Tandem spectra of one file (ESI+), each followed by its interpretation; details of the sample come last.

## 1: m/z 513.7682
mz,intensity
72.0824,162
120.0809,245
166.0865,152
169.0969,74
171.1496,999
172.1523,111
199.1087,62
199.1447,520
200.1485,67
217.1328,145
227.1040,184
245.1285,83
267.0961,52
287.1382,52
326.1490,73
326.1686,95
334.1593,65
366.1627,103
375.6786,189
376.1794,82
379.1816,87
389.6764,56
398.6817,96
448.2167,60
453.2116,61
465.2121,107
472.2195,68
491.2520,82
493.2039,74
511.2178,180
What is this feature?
Low-mass fragments fit 171.1496 C9H19N2O+, 120.0809 C8H10N+. Possible markers: 120.0809 (phenylalanine immonium). Observed at 285 s.

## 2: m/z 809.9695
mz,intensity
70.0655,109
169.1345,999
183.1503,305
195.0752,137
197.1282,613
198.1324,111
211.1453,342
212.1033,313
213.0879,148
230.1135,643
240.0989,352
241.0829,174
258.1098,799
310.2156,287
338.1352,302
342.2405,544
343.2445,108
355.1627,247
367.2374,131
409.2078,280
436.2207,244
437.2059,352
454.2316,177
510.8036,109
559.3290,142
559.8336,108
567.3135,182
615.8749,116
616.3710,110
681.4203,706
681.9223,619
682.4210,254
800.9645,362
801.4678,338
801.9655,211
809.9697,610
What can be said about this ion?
Low-mass fragments fit 169.1345 C9H17N2O+, 70.0655 C4H8N+. Observed at 286 s.

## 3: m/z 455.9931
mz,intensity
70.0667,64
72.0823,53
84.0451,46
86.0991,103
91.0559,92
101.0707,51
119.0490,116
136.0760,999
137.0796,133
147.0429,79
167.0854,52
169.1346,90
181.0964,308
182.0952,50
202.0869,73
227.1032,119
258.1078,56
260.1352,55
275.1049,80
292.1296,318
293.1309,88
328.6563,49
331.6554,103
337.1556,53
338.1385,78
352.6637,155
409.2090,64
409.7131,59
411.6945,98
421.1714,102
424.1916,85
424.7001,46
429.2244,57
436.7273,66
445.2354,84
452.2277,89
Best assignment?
Low-mass fragments fit 169.1346 C9H17N2O+, 136.0760 C8H10NO+, 101.0707 C4H9N2O+. Possible markers: 136.0760 (tyrosine immonium). Observed at 288 s.

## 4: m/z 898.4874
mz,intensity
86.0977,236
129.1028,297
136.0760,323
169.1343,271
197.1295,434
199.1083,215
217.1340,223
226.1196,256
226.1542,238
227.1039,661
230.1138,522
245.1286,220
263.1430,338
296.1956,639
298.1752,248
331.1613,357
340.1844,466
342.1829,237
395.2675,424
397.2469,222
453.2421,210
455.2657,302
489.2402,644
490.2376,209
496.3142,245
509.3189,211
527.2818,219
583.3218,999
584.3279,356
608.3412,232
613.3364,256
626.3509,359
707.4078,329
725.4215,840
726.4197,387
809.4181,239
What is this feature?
Low-mass fragments fit 169.1343 C9H17N2O+, 136.0760 C8H10NO+, 129.1028 C6H13N2O+. Possible markers: 136.0760 (tyrosine immonium). Observed at 301 s.

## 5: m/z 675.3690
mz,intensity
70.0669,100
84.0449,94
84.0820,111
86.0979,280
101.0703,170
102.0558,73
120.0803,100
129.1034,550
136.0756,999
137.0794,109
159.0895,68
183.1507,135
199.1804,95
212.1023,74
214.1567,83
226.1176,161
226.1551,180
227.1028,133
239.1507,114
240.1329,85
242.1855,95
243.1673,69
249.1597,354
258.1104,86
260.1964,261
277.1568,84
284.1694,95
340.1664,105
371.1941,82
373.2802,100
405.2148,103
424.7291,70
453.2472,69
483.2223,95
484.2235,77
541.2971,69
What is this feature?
Low-mass fragments fit 129.1034 C6H13N2O+, 120.0803 C8H10N+, 102.0558 C4H8NO2+, 84.0449 C4H6NO+. Observed at 301 s.

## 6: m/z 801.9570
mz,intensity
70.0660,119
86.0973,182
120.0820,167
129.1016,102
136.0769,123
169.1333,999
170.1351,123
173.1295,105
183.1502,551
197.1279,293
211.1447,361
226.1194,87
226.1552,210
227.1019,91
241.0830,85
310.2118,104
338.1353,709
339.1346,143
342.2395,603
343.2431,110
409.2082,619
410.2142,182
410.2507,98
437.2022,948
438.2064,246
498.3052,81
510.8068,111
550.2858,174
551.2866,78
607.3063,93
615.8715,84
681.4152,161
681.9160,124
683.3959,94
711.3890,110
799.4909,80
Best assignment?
Low-mass fragments fit 86.0973 C5H12N+, 70.0660 C4H8N+. Possible markers: 86.0973 (leucine or isoleucine immonium). Observed at 304 s.

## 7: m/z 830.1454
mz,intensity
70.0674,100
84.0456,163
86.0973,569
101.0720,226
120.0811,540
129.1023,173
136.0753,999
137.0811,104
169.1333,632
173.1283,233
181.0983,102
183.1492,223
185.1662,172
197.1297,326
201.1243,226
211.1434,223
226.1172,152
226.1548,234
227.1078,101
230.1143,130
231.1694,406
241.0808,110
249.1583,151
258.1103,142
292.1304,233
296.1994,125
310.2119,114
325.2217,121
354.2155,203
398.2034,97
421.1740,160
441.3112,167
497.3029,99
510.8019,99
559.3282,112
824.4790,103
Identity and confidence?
Low-mass fragments fit 120.0811 C8H10N+, 101.0720 C4H9N2O+, 86.0973 C5H12N+. Possible markers: 120.0811 (phenylalanine immonium), 86.0973 (leucine or isoleucine immonium). Observed at 308 s.

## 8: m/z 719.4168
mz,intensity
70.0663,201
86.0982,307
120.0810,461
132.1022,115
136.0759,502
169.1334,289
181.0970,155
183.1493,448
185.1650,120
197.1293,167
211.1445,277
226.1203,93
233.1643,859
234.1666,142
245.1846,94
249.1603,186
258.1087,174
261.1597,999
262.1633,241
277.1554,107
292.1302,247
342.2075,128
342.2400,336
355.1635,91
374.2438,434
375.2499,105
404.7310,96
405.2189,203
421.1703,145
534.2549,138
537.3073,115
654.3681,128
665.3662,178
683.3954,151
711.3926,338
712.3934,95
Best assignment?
Neutral losses: 2 H2O to 683.3954. Low-mass fragments fit 136.0759 C8H10NO+, 132.1022 C6H14NO2+, 120.0810 C8H10N+. Possible markers: 136.0759 (tyrosine immonium), 120.0810 (phenylalanine immonium). Observed at 313 s.

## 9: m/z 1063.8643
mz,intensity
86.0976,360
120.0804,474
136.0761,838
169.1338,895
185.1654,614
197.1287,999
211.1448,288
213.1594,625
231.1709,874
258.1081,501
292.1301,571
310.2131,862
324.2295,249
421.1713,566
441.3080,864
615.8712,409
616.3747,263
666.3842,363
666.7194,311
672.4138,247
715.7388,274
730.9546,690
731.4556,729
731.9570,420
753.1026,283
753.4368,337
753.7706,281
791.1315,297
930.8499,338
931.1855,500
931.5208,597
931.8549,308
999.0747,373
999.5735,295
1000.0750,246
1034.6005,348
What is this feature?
Low-mass fragments fit 136.0761 C8H10NO+, 120.0804 C8H10N+. Possible markers: 136.0761 (tyrosine immonium), 120.0804 (phenylalanine immonium). Observed at 314 s.

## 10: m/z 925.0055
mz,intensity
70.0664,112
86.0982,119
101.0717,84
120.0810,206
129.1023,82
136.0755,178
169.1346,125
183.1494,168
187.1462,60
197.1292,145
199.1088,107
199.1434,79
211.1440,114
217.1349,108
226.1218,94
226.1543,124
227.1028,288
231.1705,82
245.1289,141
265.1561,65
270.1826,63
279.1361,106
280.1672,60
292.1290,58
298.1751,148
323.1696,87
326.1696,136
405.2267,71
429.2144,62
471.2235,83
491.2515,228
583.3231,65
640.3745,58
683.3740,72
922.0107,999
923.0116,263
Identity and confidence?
Low-mass fragments fit 169.1346 C9H17N2O+, 120.0810 C8H10N+, 101.0717 C4H9N2O+. Possible markers: 120.0810 (phenylalanine immonium). Observed at 322 s.

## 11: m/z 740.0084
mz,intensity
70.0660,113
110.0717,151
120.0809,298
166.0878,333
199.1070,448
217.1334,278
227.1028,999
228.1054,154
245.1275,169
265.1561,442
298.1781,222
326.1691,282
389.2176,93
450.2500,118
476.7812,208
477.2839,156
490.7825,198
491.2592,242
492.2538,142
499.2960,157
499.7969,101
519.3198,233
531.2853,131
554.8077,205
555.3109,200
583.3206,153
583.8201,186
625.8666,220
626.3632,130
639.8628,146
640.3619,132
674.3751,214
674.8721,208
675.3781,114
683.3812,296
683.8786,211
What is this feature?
Low-mass fragments fit 120.0809 C8H10N+, 70.0660 C4H8N+. Possible markers: 120.0809 (phenylalanine immonium). Observed at 324 s.

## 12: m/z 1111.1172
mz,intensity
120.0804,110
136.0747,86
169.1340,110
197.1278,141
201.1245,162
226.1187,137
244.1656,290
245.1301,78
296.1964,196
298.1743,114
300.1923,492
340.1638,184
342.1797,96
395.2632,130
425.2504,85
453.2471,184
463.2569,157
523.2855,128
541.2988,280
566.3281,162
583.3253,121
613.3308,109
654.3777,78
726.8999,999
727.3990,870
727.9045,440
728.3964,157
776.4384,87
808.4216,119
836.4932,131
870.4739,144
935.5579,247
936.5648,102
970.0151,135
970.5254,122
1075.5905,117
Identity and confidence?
Low-mass fragments fit 169.1340 C9H17N2O+, 120.0804 C8H10N+. Observed at 329 s.

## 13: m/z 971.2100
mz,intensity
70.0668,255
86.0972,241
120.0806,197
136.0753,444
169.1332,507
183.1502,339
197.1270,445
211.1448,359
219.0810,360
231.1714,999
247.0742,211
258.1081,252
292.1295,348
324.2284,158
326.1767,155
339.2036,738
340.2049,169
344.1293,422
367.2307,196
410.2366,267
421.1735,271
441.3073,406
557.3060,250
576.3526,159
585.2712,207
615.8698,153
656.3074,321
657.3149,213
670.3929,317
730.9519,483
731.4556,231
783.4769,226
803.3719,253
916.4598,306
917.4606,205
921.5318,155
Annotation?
Low-mass fragments fit 120.0806 C8H10N+, 86.0972 C5H12N+. Possible markers: 120.0806 (phenylalanine immonium), 86.0972 (leucine or isoleucine immonium). Observed at 335 s.

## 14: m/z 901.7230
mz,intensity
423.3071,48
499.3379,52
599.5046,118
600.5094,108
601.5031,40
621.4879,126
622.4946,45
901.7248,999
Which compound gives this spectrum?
Ion formula probably C57H98NaO6+. Observed at 570 s.

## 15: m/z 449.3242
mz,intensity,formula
339.2221,69,
339.2881,165,C19H40NaO3+ (loss of C6H6O2)
357.2317,50,
449.3247,999,C25H46NaO5+ precursor
What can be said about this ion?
Ion formula probably C25H46NaO5+. Confidence 0.64. Observed at 577 s.

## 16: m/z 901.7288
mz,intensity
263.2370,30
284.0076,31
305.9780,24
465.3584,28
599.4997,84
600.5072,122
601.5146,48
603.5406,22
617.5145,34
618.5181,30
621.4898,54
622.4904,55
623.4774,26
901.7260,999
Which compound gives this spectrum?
Ion formula probably C57H98NaO6+. Observed at 608 s.

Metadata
Source given for the study: food metagenome
Mass spectrometer: maXis
Preparation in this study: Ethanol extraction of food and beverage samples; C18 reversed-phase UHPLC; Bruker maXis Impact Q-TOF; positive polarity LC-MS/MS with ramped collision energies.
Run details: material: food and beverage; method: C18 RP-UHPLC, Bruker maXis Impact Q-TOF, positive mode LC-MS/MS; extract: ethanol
Project: Global Foodomics dataset 3500
Keywords: food
Accession: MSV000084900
